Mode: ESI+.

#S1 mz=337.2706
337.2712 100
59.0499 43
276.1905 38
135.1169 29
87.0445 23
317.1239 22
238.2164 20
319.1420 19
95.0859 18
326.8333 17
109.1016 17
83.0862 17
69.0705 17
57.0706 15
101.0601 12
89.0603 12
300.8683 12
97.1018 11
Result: Tentative composition C19H38NaO3+. This ion alone may not settle the call. Observed at 1649 s.
Annotated peaks: 337.2712: precursor; 135.1169: C10H15+; 109.1016: C8H13+; 101.0601: C5H9O2+; 97.1018: C7H13+; 95.0859: C7H11+; 87.0445: C4H7O2+; 83.0862: C6H11+; 69.0705: C5H9+; 59.0499: C3H7O+; 57.0706: C4H9+

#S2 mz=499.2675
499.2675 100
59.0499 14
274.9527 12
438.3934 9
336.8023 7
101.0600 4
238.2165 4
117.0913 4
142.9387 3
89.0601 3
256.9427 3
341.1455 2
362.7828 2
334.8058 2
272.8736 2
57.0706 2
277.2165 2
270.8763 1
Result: Fragments with one fitting formula: 117.0913 C6H13O2+, 101.0600 C5H9O2+, 89.0601 C4H9O2+, 57.0706 C4H9+. Commonly read as 89.0601 (polyethylene glycol unit), though other structures fit. Observed at 1651 s.

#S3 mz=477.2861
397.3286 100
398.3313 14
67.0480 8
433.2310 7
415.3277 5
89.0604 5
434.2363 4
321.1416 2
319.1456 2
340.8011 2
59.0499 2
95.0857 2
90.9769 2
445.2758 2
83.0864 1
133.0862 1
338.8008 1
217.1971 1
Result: Ion C22H46NaO7S+, likely [M+Na]+ of C22H46O7S; structure open. A better scan would help confirm this. Observed at 1651 s.
Possible structures for C22H46O7S [M+Na]+ (probability): 2-[2-(2-hexadecoxyethoxy)ethoxy]ethyl hydrogen sulfate, CCCCCCCCCCCCCCCCOCCOCCOCCOS(=O)(=O)O: 19%; something else: 81%
Annotated peaks: 397.3286: C22H46NaO4+ loss of SO3; 89.0604: C4H9O2+

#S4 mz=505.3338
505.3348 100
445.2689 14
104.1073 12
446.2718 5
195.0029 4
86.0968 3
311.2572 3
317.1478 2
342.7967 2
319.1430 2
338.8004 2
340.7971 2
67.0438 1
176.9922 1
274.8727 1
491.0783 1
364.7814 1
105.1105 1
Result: Fragments with one fitting formula: 104.1073 C5H14NO+, 86.0968 C5H12N+. Commonly read as 104.1073 (choline), 86.0968 (leucine or isoleucine immonium), though other structures fit. Observed at 1651 s.

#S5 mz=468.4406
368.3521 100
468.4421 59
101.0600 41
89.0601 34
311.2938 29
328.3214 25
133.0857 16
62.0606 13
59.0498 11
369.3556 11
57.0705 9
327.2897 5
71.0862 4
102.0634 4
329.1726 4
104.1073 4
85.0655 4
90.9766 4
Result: Tentatively CCCCCCCCCCCCCCCCCC(=O)OCCN1C(C)(C)CC(O)CC1(C)C or a related isomer (C29H57NO3, [M+H]+). Observed at 1652 s.
Possible structures for C29H57NO3 [M+H]+ (probability): CCCCCCCCCCCCCCCCCC(=O)OCCN1C(C)(C)CC(O)CC1(C)C: 70%; something else: 30%
Annotated peaks: 468.4421: precursor; 368.3521: C23H46NO2+; 328.3214: C20H42NO2+; 327.2897: C20H39O3+; 104.1073: C5H14NO+; 101.0600: C5H9O2+; 71.0862: C5H11+; 62.0606: C2H8NO+; 59.0498: C3H7O+; 57.0705: C4H9+

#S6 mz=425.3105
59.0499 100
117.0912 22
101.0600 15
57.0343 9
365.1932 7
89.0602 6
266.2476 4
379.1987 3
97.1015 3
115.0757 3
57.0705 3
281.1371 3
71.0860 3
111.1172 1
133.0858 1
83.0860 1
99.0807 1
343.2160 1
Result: Likely PPG (7), CC(O)COC(C)COC(C)COC(C)COC(C)COC(C)COC(C)CO (C21H44O8, [M+H]+). Observed at 1653 s.
Possible structures for C21H44O8 [M+H]+ (probability): PPG (7), CC(O)COC(C)COC(C)COC(C)COC(C)COC(C)COC(C)CO: 71%; something else: 29%
Annotated peaks: 117.0912: C6H13O2+; 101.0600: C5H9O2+; 89.0602: C4H9O2+; 59.0499: C3H7O+; 57.0343: C3H5O+

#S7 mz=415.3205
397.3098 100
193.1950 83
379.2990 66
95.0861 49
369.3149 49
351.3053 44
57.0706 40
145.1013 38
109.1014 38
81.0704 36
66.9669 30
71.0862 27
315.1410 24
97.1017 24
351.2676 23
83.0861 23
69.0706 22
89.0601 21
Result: Ion C27H43O3+, likely [M+H]+ of C27H42O3; structure open. Likely class: Steroids and steroid derivatives. Observed at 1657 s.
Annotated peaks: 397.3098: C27H41O2+ loss of H2O; 369.3149: C26H41O+ loss of CH2O2; 351.3053: C26H39+ loss of CH2O2 + H2O; 193.1950: C14H25+; 145.1013: C11H13+; 109.1014: C8H13+; 97.1017: C7H13+; 95.0861: C7H11+; 83.0861: C6H11+; 81.0704: C6H9+; 71.0862: C5H11+; 69.0706: C5H9+; 57.0706: C4H9+

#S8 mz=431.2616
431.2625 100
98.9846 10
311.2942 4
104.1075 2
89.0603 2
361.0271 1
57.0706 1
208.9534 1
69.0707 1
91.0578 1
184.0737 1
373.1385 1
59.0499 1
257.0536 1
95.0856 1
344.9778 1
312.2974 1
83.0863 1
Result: Ion C20H40NaO8+, likely [M+Na]+ of C20H40O8; structure open. This ion alone may not settle the call. Observed at 1657 s.
Annotated peaks: 431.2625: precursor; 95.0856: C7H11+; 89.0603: C4H9O2+; 83.0863: C6H11+; 69.0707: C5H9+; 59.0499: C3H7O+; 57.0706: C4H9+

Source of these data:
Sample origin: Bathymodiolus childressi
Mass spectrometer: Q Exactive
Study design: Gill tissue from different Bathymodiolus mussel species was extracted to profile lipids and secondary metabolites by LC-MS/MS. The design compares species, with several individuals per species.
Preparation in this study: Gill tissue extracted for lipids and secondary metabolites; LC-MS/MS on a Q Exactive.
Material: gill tissue
Dataset: Bathymodiolus comp
Tags: metabolomics
